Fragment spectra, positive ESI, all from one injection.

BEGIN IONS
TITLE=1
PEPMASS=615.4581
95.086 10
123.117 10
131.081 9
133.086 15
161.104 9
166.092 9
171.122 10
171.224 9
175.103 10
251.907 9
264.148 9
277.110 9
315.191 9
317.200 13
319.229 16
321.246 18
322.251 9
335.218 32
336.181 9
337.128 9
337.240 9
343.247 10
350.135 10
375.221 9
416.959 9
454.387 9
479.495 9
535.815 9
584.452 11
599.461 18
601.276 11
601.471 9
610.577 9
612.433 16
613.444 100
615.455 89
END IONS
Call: Low-mass fragments fit 131.081 C5H11N2O2+, 123.117 C9H15+, 95.086 C7H11+. RT 12.8 min.

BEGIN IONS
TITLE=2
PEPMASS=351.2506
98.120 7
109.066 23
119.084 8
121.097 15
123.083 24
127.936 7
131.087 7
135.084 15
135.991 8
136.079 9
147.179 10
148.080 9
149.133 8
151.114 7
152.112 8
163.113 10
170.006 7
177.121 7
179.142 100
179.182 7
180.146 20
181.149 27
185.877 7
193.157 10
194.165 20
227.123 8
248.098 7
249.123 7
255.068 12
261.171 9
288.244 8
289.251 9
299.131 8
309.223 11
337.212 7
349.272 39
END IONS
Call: Best ion formula, uncertain: C21H35O4+. A better scan would help confirm this. Much of the strong signal is not assigned to this ion. RT 11.9 min.

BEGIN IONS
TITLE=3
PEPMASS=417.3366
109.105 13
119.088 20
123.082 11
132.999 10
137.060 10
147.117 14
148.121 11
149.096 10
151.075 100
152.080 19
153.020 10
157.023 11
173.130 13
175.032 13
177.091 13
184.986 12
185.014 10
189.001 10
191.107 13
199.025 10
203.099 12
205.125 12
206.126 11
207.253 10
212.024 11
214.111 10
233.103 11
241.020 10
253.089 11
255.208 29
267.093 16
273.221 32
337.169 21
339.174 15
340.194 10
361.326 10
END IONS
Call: Best ion formula, uncertain: C27H45O3+. Much of the strong signal is not assigned to this ion. RT 12.8 min.

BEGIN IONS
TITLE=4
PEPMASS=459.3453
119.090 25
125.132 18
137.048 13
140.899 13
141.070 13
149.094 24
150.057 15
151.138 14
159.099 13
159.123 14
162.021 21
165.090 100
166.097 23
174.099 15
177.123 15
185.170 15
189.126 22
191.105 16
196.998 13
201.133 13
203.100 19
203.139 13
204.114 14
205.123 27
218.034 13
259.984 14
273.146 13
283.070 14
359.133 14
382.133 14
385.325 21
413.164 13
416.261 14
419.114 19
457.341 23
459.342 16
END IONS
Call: Best ion formula, uncertain: C29H47O4+. Much of the strong signal is not assigned to this ion. RT 12.0 min.

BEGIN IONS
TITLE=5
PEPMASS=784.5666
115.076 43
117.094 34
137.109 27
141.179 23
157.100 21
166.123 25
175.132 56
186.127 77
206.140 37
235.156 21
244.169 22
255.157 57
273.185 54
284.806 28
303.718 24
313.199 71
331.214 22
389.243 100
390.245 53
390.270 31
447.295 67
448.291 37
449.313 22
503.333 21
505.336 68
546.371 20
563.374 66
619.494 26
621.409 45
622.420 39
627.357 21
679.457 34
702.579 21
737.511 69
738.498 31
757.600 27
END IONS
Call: Low-mass fragments fit 137.109 C8H13N2+, 115.076 C6H11O2+. RT 13.7 min.

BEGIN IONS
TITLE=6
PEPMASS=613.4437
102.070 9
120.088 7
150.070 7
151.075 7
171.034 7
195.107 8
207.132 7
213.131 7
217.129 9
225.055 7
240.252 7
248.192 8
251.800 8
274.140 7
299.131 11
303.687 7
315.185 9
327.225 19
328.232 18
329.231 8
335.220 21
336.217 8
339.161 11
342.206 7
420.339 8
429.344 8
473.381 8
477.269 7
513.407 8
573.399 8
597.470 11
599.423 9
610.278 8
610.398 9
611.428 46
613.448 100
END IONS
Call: Unknown. RT 12.7 min.

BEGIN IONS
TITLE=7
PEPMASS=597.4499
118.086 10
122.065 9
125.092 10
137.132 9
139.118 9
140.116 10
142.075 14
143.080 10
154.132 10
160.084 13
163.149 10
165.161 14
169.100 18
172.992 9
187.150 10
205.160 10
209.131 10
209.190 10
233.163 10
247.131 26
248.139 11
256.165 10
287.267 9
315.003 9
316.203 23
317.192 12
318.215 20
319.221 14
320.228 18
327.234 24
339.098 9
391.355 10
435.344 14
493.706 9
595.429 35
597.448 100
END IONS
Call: Low-mass fragments fit 163.149 C12H19+, 137.132 C10H17+, 118.086 C5H12NO2+. RT 13.3 min.

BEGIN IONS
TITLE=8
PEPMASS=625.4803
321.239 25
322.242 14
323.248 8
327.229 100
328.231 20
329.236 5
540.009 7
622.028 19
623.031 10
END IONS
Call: Ranked ion formulas (unconfirmed): C32H69N2O7S+, score 0.09. RT 10.8 min.

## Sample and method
Organism or sample type: Homo sapiens
Instrument: maXis
Study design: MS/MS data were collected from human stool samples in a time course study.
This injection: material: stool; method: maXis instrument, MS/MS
Dataset: Human Stool Study from Human Stool
Keywords: Human, Time Course, Stool
